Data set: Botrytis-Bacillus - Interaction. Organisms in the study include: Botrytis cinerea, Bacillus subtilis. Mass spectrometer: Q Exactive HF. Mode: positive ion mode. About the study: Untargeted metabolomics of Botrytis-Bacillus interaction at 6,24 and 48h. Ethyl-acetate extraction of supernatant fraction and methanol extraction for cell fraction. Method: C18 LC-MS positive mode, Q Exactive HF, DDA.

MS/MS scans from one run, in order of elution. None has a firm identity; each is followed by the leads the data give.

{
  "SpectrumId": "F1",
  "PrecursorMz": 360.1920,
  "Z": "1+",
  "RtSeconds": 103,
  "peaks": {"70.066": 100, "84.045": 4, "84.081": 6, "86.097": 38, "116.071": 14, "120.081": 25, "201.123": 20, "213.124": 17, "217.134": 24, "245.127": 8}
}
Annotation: C19H26N3O4+; most likely C19H25N3O4 as [M+H]+. No structure assigned. (p = 0.86).
Ranked candidates for C19H25N3O4 [M+H]+: Pro-Phe-Pro, O=C(NC(Cc1ccccc1)C(=O)N1CCCC1C(=O)O)C1CCCN1 (49%); Phe-Pro-Pro, NC(Cc1ccccc1)C(=O)N1CCCC1C(=O)N1CCCC1C(=O)O (6%); other (45%)
Assigned peaks: 70.066 C4H8N+; 84.045 C4H6NO+; 84.081 C5H10N+; 86.097 C5H12N+; 116.071 C5H10NO2+; 120.081 C8H10N+; 201.123 C9H17N2O3+ (C10H9NO lost); 213.124 C10H17N2O3+ (C9H9NO lost); 217.134 C13H17N2O+ (C6H9NO3 lost)

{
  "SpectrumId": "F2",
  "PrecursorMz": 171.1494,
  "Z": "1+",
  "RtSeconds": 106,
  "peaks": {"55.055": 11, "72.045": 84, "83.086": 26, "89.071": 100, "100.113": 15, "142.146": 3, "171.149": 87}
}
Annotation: C9H19N2O+; most likely C9H18N2O as [M+H]+. No structure assigned. (p = 0.90).
Ranked candidates for C9H18N2O [M+H]+: 3-Cyclohexyl-1,1-dimethylurea, CN(C)C(=O)NC1CCCCC1 (28%); other (72%)
Assigned peaks: 55.055 C4H7+ (C5H12N2O lost); 72.045 C3H6NO+ (C6H13N lost); 83.086 C6H11+ (C3H8N2O lost); 89.071 C3H9N2O+ (C6H10 lost); 100.113 C6H14N+ (C3H5NO lost); 171.149 precursor

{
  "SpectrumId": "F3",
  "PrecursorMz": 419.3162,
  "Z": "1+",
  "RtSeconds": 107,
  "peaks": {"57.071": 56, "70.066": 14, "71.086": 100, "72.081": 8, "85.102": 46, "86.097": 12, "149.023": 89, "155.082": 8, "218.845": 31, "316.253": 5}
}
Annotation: By mass alone: 155.082 C7H11N2O2+, 86.097 C5H12N+, 85.102 C6H13+, 72.081 C4H10N+, 71.086 C5H11+, 70.066 C4H8N+, 57.071 C4H9+.

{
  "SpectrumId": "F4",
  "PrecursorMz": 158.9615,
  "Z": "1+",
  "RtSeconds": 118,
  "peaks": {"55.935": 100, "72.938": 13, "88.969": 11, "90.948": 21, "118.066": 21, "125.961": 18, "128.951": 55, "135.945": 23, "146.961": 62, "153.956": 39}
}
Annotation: Likely inorganic or metal-containing ion. (p = 0.80)

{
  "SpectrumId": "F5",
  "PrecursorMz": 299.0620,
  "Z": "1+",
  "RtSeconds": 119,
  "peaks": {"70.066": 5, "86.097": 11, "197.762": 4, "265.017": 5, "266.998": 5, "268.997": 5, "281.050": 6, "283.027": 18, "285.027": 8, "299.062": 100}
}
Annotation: Likely metal adduct ion. (p = 0.50)

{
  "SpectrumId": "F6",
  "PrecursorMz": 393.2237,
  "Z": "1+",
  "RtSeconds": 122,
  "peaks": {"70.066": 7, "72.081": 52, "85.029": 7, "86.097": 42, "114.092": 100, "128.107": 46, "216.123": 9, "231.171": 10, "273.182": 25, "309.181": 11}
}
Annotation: C17H33N2O8+; most likely C17H32N2O8 as [M+H]+. No structure assigned. Class: Carboxylic acids and derivatives. (p = 0.84).
Assigned peaks: 70.066 C4H8N+; 72.081 C4H10N+; 85.029 C4H5O2+; 86.097 C5H12N+; 114.092 C6H12NO+; 128.107 C7H14NO+; 216.123 C10H18NO4+ (C7H15NO4 lost); 231.171 C11H23N2O3+ (C6H10O5 lost); 273.182 C13H25N2O4+ (C4H8O4 lost); 309.181 C16H25N2O4+ (CH8O4 lost)

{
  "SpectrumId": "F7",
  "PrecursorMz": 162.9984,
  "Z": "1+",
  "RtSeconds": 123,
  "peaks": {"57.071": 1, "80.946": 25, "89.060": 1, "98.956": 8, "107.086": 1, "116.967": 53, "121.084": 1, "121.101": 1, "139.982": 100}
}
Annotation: Likely inorganic or metal-containing ion. (p = 0.80)

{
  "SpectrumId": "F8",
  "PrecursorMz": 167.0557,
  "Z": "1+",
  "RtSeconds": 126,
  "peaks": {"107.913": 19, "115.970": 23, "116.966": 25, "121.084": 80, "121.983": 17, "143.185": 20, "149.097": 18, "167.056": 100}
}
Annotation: Likely inorganic or metal-containing ion. A better scan would help confirm this. (p = 0.76)
